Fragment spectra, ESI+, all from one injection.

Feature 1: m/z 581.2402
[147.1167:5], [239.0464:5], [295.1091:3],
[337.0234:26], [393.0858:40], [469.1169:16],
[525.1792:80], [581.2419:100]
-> Precursor loses C4H8 to 525.1792. By mass alone: 147.1167 C11H15+. tR 7.9 min.

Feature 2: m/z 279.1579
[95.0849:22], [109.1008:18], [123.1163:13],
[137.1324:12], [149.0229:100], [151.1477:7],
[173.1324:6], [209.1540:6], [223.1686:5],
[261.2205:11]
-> C16H23O4+; most likely C16H22O4 as [M+H]+. No structure assigned. Likely class: Benzene and substituted derivatives. tR 8.4 min.
Structure candidates for C16H22O4 [M+H]+, most likely first: Dibutyl phthalate, CCCCOC(=O)c1ccccc1C(=O)OCCCC 0.30 | Diisobutyl phthalate, CC(C)COC(=O)c1ccccc1C(=O)OCC(C)C 0.07 | MEHP, CCCCC(CC)COC(=O)c1ccccc1C(=O)O 0.05 | not listed 0.58
Peak assignments: 95.0849 = C7H11+ | 109.1008 = C8H13+ | 123.1163 = C9H15+ | 137.1324 = C10H17+ | 149.0229 = C8H5O3+ | 151.1477 = C11H19+ | 173.1324 = C13H17+ | 209.1540 = C13H21O2+ (loss of C3H2O2) | 223.1686 = C14H23O2+ (loss of C2O2)

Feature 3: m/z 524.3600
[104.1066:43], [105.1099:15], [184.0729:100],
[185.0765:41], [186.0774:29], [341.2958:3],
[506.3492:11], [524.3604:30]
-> Ion formula probably C26H53NO7P+. What was isolated is the M+2 isotope of that ion. tR 7.7 min.

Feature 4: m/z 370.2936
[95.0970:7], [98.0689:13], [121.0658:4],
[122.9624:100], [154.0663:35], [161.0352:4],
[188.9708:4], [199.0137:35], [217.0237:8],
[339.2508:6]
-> Ion formula probably C21H40NO4+. This scan alone may not settle the call. tR 8.4 min.

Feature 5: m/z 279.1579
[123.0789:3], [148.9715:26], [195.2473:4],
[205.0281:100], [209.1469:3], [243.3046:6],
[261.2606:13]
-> Ion formula C16H23O4+; adduct and structure open. This scan alone may not settle the call. Much of the strong signal is not assigned to this ion. tR 8.4 min.

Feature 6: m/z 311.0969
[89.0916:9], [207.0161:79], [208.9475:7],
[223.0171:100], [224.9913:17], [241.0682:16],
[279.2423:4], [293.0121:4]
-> Likely siloxane background ion. This scan alone may not settle the call. tR 8.2 min.

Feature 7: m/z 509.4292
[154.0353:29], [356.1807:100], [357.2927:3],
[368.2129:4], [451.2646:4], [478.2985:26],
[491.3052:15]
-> Ion formula probably C30H57N2O4+. This scan alone may not settle the call. Much of the strong signal is not assigned to this ion. tR 9.4 min.

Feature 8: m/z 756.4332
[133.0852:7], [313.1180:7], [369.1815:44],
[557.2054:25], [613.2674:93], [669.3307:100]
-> Ranked ion formulas (unconfirmed): C39H68NO9P2+ (score 0.12, explains 77%). tR 8.2 min.

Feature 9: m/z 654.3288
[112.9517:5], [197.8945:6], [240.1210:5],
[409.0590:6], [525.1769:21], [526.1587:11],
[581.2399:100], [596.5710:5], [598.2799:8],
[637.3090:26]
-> Ion formula probably C33H54NO8P2+. tR 7.9 min.
Structure candidates for C33H50O8P2 [M+NH4]+, most likely first: CC(C)(C)c1ccc(OP2(=O)OCC3(CO2)COP(=O)(Oc2ccc(C(C)(C)C)cc2C(C)(C)C)OC3)c(C(C)(C)C)c1 0.33 | not listed 0.67
Peak assignments: 240.1210 = C12H18NO4+ | 525.1769 = C25H35O8P2+ | 581.2399 = C29H43O8P2+ (loss of C4H11N)

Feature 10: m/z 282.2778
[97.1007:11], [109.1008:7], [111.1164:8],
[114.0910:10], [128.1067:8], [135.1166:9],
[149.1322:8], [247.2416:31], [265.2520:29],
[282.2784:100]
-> Tentatively the lipid FA 18:1 amide (C18H35NO, [M+H]+). tR 9.5 min.
Peak assignments: 97.1007 = C7H13+ | 109.1008 = C8H13+ | 111.1164 = C8H15+ | 114.0910 = C6H12NO+ | 128.1067 = C7H14NO+ | 135.1166 = C10H15+ | 149.1322 = C11H17+ | 247.2416 = C18H31+ (loss of H2O + NH3) | 265.2520 = C18H33O+ (loss of NH3) | 282.2784 = C18H36NO+ (precursor)

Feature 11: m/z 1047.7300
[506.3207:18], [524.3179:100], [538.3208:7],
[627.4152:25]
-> Ion formula probably C52H109N2O14P2+. This ion alone may not settle the call. Much of the strong signal is not assigned to this ion. tR 9.0 min.

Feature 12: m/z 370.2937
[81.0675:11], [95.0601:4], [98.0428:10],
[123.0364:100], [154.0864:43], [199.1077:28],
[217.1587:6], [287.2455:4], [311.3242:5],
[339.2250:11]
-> Ion formula probably C21H40NO4+. Much of the strong signal is not assigned to this ion. tR 8.2 min.

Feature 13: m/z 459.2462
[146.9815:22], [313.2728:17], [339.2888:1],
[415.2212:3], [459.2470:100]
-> [M+Na]+ of C21H41O7P; a weak lead is C=COP(=O)(O)OCC(O)COC(=O)CCCCCCCCCCCCCCC or something close to it. Likely class: Glycerophospholipids. tR 7.6 min.
Structure candidates for C21H41O7P [M+Na]+, most likely first: C=COP(=O)(O)OCC(O)COC(=O)CCCCCCCCCCCCCCC 0.25 | CCCCCCCCCCCCCCCC(=O)OCC(O)COP1(=O)OCCO1 (in silico) 0.10 | not listed 0.65
Peak assignments: 146.9815 = C2H5NaO4P+ | 313.2728 = C19H37O3+ | 459.2470 = C21H41NaO7P+ (precursor)

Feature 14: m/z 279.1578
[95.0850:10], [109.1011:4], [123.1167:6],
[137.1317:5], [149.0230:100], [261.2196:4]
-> C16H23O4+; most likely C16H22O4 as [M+H]+. No structure assigned. Likely class: Benzene and substituted derivatives. tR 9.3 min.
Structure candidates for C16H22O4 [M+H]+, most likely first: Dibutyl phthalate, CCCCOC(=O)c1ccccc1C(=O)OCCCC 0.30 | Diisobutyl phthalate, CC(C)COC(=O)c1ccccc1C(=O)OCC(C)C 0.10 | MEHP, CCCCC(CC)COC(=O)c1ccccc1C(=O)O 0.04 | not listed 0.56
Peak assignments: 95.0850 = C7H11+ | 123.1167 = C9H15+ | 137.1317 = C10H17+ | 149.0230 = C8H5O3+

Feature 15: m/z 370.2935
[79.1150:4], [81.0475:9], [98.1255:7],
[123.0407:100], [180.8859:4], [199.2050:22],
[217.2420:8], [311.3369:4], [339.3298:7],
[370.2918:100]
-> Ion formula probably C21H40NO4+. This scan alone may not settle the call. tR 8.7 min.

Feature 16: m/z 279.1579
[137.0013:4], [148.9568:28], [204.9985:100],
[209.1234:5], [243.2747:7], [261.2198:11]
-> Ion formula C16H23O4+; adduct and structure open. This scan alone may not settle the call. Much of the strong signal is not assigned to this ion. tR 8.6 min.

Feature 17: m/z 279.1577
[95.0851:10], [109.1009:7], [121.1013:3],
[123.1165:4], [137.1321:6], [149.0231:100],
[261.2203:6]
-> C16H23O4+; most likely C16H22O4 as [M+H]+. No structure assigned. Likely class: Benzene and substituted derivatives. tR 8.9 min.
Structure candidates for C16H22O4 [M+H]+, most likely first: Dibutyl phthalate, CCCCOC(=O)c1ccccc1C(=O)OCCCC 0.30 | Diisobutyl phthalate, CC(C)COC(=O)c1ccccc1C(=O)OCC(C)C 0.07 | MEHP, CCCCC(CC)COC(=O)c1ccccc1C(=O)O 0.05 | not listed 0.58
Peak assignments: 95.0851 = C7H11+ | 109.1009 = C8H13+ | 137.1321 = C10H17+ | 149.0231 = C8H5O3+

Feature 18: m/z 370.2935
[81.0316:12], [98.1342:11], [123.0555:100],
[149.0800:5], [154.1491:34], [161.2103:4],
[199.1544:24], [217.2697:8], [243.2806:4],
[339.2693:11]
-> Ion formula probably C21H40NO4+. This scan alone may not settle the call. Much of the strong signal is not assigned to this ion. tR 9.3 min.

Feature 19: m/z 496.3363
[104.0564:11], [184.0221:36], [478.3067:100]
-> Ion formula C24H51NO7P+; adduct and structure open. This scan alone may not settle the call. tR 7.5 min.

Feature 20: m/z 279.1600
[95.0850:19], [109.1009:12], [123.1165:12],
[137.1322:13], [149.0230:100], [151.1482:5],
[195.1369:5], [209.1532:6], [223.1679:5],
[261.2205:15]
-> By mass alone: 151.1482 C11H19+, 137.1322 C10H17+, 123.1165 C9H15+, 109.1009 C8H13+, 95.0850 C7H11+. Ranked ion formulas (unconfirmed): C13H27O4S+ (score 0.26, explains 77%). tR 8.2 min.

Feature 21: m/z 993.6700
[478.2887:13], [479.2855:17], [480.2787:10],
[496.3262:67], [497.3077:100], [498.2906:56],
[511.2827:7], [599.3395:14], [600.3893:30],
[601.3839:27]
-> Ion formula probably C48H101N2O14P2+. What was isolated is the M+2 isotope of that ion. tR 7.5 min.

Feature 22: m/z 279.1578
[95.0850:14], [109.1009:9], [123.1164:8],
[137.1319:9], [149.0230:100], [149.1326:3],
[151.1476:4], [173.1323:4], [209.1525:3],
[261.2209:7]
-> C16H23O4+; most likely C16H22O4 as [M+H]+. No structure assigned. Likely class: Benzene and substituted derivatives. tR 8.7 min.
Structure candidates for C16H22O4 [M+H]+, most likely first: Dibutyl phthalate, CCCCOC(=O)c1ccccc1C(=O)OCCCC 0.30 | Diisobutyl phthalate, CC(C)COC(=O)c1ccccc1C(=O)OCC(C)C 0.07 | MEHP, CCCCC(CC)COC(=O)c1ccccc1C(=O)O 0.05 | not listed 0.58
Peak assignments: 95.0850 = C7H11+ | 109.1009 = C8H13+ | 123.1164 = C9H15+ | 137.1319 = C10H17+ | 149.0230 = C8H5O3+ | 151.1476 = C11H19+

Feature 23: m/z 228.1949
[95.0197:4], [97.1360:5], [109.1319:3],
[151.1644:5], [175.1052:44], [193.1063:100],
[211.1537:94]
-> Ion formula probably C13H26NO2+. This scan alone may not settle the call. Much of the strong signal is not assigned to this ion. tR 9.7 min.

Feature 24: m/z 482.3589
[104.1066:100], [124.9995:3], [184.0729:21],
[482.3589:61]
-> Likely the lipid LPC O-16:0 (C24H52NO6P, [M+H]+). tR 8.2 min.
Peak assignments: 104.1066 = C5H14NO+ | 184.0729 = C5H15NO4P+ | 482.3589 = C24H53NO6P+ (precursor)

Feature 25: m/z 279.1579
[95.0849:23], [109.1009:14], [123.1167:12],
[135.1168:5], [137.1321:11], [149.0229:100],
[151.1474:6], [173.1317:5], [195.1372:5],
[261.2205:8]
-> C16H23O4+; most likely C16H22O4 as [M+H]+. No structure assigned. Likely class: Benzene and substituted derivatives. tR 8.5 min.
Structure candidates for C16H22O4 [M+H]+, most likely first: Dibutyl phthalate, CCCCOC(=O)c1ccccc1C(=O)OCCCC 0.30 | Diisobutyl phthalate, CC(C)COC(=O)c1ccccc1C(=O)OCC(C)C 0.07 | MEHP, CCCCC(CC)COC(=O)c1ccccc1C(=O)O 0.05 | not listed 0.58
Peak assignments: 95.0849 = C7H11+ | 109.1009 = C8H13+ | 123.1167 = C9H15+ | 135.1168 = C10H15+ | 137.1321 = C10H17+ | 149.0229 = C8H5O3+ | 151.1474 = C11H19+ | 173.1317 = C13H17+ | 195.1372 = C12H19O2+ (loss of C4H4O2)

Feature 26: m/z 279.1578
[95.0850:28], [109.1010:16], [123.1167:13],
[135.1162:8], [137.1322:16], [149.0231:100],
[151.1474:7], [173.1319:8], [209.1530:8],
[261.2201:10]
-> C16H23O4+; most likely C16H22O4 as [M+H]+. No structure assigned. Likely class: Benzene and substituted derivatives. tR 8.1 min.
Structure candidates for C16H22O4 [M+H]+, most likely first: Dibutyl phthalate, CCCCOC(=O)c1ccccc1C(=O)OCCCC 0.30 | Diisobutyl phthalate, CC(C)COC(=O)c1ccccc1C(=O)OCC(C)C 0.10 | MEHP, CCCCC(CC)COC(=O)c1ccccc1C(=O)O 0.04 | not listed 0.56
Peak assignments: 95.0850 = C7H11+ | 109.1010 = C8H13+ | 123.1167 = C9H15+ | 135.1162 = C10H15+ | 137.1322 = C10H17+ | 149.0231 = C8H5O3+ | 151.1474 = C11H19+ | 173.1319 = C13H17+ | 209.1530 = C13H21O2+ (loss of C3H2O2)

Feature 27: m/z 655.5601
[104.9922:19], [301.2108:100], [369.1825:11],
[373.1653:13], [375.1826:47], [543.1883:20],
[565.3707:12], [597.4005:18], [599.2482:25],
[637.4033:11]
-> Ion formula probably C38H75N2O6+. This scan alone may not settle the call. tR 8.8 min.

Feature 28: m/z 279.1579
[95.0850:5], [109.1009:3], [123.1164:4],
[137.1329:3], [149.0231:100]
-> [M+H]+ of C16H22O4; a weak lead is Dibutyl phthalate, CCCCOC(=O)c1ccccc1C(=O)OCCCC or something close to it. Likely class: Benzene and substituted derivatives. tR 9.5 min.
Structure candidates for C16H22O4 [M+H]+, most likely first: Dibutyl phthalate, CCCCOC(=O)c1ccccc1C(=O)OCCCC 0.52 | Diisobutyl phthalate, CC(C)COC(=O)c1ccccc1C(=O)OCC(C)C 0.07 | MEHP, CCCCC(CC)COC(=O)c1ccccc1C(=O)O 0.05 | not listed 0.36
Peak assignments: 95.0850 = C7H11+ | 149.0231 = C8H5O3+

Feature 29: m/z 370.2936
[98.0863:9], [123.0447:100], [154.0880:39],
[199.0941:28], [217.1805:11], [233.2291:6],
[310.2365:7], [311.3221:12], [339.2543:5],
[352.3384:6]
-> Ion formula probably C21H40NO4+. tR 9.7 min.

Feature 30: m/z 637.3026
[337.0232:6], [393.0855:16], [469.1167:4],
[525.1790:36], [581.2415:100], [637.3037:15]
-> Precursor loses C4H8 to 581.2415. Ranked ion formulas (unconfirmed): C27H50NaO15+ (score 0.29, explains 100%). tR 7.7 min.

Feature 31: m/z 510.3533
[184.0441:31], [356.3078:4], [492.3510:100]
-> Ion formula probably C25H53NO7P+. Much of the strong signal is not assigned to this ion. tR 8.2 min.

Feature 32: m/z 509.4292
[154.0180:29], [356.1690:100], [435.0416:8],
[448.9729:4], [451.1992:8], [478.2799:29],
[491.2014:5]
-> Ion formula probably C30H57N2O4+. This scan alone may not settle the call. tR 9.6 min.

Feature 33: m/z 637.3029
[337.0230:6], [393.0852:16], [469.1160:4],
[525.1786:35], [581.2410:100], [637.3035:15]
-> Ion formula probably C33H51O8P2+. This ion alone may not settle the call. tR 8.1 min.
Peak assignments: 337.0230 = C11H15O8P2+ | 393.0852 = C15H23O8P2+ | 525.1786 = C25H35O8P2+ | 581.2410 = C29H43O8P2+ (loss of C4H8) | 637.3035 = C33H51O8P2+ (precursor)

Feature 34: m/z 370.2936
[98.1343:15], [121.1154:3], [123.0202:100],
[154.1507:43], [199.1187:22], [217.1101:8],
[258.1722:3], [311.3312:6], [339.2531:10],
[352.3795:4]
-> Ion formula probably C21H40NO4+. This scan alone may not settle the call. Much of the strong signal is not assigned to this ion. tR 8.5 min.

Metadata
Species: Homo sapiens
MS platform: LTQ Velos ETD
Preparation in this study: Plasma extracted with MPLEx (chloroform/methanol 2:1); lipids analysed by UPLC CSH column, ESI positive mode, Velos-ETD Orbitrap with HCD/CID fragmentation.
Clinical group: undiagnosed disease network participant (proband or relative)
Method: LC-MS/MS lipidomics, positive mode
Material: blood plasma
Title: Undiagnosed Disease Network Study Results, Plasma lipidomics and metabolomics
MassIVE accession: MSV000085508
